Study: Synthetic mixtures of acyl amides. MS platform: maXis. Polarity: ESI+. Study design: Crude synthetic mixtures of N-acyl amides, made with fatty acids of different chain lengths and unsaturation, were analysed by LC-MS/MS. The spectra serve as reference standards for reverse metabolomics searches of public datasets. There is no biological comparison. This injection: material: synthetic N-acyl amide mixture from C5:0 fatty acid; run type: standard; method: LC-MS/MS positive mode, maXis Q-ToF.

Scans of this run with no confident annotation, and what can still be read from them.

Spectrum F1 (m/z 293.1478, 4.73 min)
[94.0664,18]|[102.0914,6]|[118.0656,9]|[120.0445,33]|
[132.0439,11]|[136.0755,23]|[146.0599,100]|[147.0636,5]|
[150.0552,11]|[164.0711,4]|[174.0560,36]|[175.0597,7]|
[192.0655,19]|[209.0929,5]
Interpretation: Fragments with one fitting formula: 136.0755 C8H10NO+, 102.0914 C5H12NO+.

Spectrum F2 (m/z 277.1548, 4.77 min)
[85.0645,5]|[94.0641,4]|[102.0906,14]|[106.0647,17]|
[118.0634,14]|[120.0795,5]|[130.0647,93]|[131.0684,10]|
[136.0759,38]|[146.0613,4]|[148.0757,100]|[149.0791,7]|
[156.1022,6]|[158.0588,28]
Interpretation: C15H21N2O3+; most likely C15H20N2O3 as [M+H]+. No structure assigned.
Peak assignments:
85.0645 = C5H9O+
102.0906 = C5H12NO+
106.0647 = C7H8N+
130.0647 = C9H8N+
136.0759 = C8H10NO+
148.0757 = C9H10NO+
156.1022 = C8H14NO2+

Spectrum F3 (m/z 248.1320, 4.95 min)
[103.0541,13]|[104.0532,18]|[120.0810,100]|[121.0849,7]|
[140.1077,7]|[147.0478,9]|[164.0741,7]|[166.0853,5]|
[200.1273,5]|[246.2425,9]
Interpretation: Tentatively Met-C6:0, CCCCCC(=O)NC(CCSC)C(=O)O (C11H21NO3S, [M+H]+). A better scan would help confirm this.
Structure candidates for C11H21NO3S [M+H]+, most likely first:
Met-C6:0, CCCCCC(=O)NC(CCSC)C(=O)O: 0.52
other: 0.48
Peak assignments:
103.0541 = C8H7+
104.0532 = C4H10NS+
120.0810 = C8H10N+
140.1077 = C8H14NO+
147.0478 = C6H11O2S+
164.0741 = C6H14NO2S+ loss of C5H8O
166.0853 = C9H12NO2+ loss of C2H10OS
200.1273 = C10H18NO3+ loss of CH4S

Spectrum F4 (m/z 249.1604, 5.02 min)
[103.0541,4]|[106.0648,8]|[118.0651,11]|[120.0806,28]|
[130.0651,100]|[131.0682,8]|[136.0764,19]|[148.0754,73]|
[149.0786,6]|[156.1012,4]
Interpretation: C14H21N2O2+; most likely C14H20N2O2 as [M+H]+. No structure assigned.
Peak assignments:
103.0541 = C8H7+
106.0648 = C7H8N+
118.0651 = C8H8N+
120.0806 = C8H10N+
130.0651 = C9H8N+
136.0764 = C8H10NO+
148.0754 = C9H10NO+
156.1012 = C8H14NO2+ loss of C6H7N

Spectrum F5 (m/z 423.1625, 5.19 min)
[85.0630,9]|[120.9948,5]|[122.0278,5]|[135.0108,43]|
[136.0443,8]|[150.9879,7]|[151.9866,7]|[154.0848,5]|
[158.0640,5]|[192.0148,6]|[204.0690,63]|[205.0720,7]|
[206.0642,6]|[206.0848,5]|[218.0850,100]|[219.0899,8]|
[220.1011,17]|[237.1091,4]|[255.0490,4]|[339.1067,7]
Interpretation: Best ion formula, uncertain: C17H31N2O6S2+.
Structure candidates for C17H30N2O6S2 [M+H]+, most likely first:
O=C(O)CCCCC(=O)NCCSSCCCC(=O)N1CC(O)CC1CO: 0.22
CC(C)CC(=O)NC(CSSCC(NC(=O)CC(C)(C)C)C(=O)O)C(=O)O: 0.04
other: 0.74
Peak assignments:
120.9948 = C3H5O3S+
122.0278 = C3H8NO2S+
135.0108 = C4H7O3S+
150.9879 = C4H7O2S2+
158.0640 = C7H12NOS+
192.0148 = C6H10NO2S2+
204.0690 = C8H14NO3S+
206.0642 = C11H12NOS+
206.0848 = C8H16NO3S+
218.0850 = C9H16NO3S+
220.1011 = C9H18NO3S+

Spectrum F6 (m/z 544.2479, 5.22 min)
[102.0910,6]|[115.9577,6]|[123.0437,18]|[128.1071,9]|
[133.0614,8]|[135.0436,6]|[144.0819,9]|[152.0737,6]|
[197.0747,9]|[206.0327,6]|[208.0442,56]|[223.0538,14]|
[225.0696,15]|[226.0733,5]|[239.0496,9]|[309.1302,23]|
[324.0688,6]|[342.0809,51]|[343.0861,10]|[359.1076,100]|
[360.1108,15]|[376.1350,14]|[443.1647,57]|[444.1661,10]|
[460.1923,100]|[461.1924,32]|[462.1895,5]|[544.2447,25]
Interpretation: Fragments with one fitting formula: 128.1071 C7H14NO+, 102.0910 C5H12NO+.

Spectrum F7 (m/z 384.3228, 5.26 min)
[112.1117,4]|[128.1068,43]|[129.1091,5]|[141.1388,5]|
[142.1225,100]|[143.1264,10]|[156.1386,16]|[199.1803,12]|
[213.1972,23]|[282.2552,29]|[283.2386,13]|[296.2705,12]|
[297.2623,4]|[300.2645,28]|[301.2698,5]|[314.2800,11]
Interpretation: C21H42N3O3+; most likely C21H41N3O3 as [M+H]+. No structure assigned.
Peak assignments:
112.1117 = C7H14N+
128.1068 = C7H14NO+
141.1388 = C8H17N2+
142.1225 = C8H16NO+
156.1386 = C9H18NO+
199.1803 = C11H23N2O+
283.2386 = C16H31N2O2+
296.2705 = C17H34N3O+ loss of C4H8O2
300.2645 = C16H34N3O2+ loss of C5H8O
314.2800 = C17H36N3O2+ loss of C4H6O

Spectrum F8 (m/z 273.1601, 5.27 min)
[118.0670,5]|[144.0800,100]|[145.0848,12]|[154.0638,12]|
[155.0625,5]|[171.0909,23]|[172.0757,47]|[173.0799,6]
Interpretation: C16H21N2O2+; most likely C16H20N2O2 as [M+H]+. No structure assigned.
Structure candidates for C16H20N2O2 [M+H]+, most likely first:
Nematophin, CCC(C)C(=O)C(=O)NCCc1c[nH]c2ccccc12: 0.18
other: 0.82
Peak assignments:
144.0800 = C10H10N+
171.0909 = C11H11N2+
172.0757 = C11H10NO+

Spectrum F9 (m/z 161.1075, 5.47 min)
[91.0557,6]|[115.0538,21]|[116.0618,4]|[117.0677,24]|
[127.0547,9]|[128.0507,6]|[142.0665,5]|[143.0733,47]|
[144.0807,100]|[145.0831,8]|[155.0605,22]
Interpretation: Likely Tryptamine, NCCc1c[nH]c2ccccc12 (C10H12N2, [M+H]+).
Structure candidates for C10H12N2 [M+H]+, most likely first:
Tryptamine, NCCc1c[nH]c2ccccc12: 0.83
other: 0.17
Peak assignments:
115.0538 = C9H7+ loss of CH6N2
143.0733 = C10H9N+•
144.0807 = C10H10N+ loss of NH3

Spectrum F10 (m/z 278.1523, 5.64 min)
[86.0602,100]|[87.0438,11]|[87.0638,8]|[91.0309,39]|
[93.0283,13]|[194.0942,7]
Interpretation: Fragments with one fitting formula: 87.0438 C4H7O2+, 86.0602 C4H8NO+. Formula candidates: C12H25NO4P+, score 0.43; C13H25ClNO3+, score 0.09.

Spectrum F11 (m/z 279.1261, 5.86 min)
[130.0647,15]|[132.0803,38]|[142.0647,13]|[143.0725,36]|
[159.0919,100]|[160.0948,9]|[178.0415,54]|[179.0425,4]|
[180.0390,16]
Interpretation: Formula candidates: C15H20ClN2O+, score 0.76; C14H20N2O2P+, score 0.19. The first would be C15H19ClN2O as [M+H]+. If C15H20ClN2O+: assigned ions: 178.0415 C10H9ClN+, 159.0919 C10H11N2+, 142.0647 C10H8N+, 132.0803 C9H10N+, 130.0647 C9H8N+.

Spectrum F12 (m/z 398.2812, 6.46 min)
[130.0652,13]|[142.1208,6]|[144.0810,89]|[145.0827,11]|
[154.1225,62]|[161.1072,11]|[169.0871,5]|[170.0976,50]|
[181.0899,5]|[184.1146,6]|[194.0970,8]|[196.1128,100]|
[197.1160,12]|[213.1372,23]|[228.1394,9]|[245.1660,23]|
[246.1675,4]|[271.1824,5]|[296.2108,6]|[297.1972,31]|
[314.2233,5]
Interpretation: Best ion formula, uncertain: C24H36N3O2+.
Peak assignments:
130.0652 = C9H8N+
144.0810 = C10H10N+
154.1225 = C9H16NO+
161.1072 = C10H13N2+
194.0970 = C14H12N+
196.1128 = C14H14N+
297.1972 = C19H25N2O+
314.2233 = C19H28N3O+ loss of C5H8O

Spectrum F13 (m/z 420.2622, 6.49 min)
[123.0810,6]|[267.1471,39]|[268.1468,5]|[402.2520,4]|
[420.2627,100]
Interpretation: Best ion formula, uncertain: C24H35N3NaO2+.
Peak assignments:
123.0810 = C8H11O+
267.1471 = C15H20N2NaO+
402.2520 = C24H33N3NaO+ loss of H2O
420.2627 = C24H35N3NaO2+ precursor

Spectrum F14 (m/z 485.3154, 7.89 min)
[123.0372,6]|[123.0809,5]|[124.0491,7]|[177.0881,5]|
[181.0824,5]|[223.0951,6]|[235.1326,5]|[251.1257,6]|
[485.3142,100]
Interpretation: Ion formula C30H42N2NaO2+; adduct and structure open. Another ion of the same compound would help confirm this.

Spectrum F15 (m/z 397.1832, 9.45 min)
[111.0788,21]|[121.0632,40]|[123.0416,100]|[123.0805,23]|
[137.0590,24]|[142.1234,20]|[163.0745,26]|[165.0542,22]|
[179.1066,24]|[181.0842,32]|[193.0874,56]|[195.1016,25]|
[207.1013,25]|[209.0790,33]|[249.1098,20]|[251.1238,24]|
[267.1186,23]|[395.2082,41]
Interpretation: Mass differences fit C6H10O4 to 251.1238. Fragments with one fitting formula: 123.0805 C8H11O+.
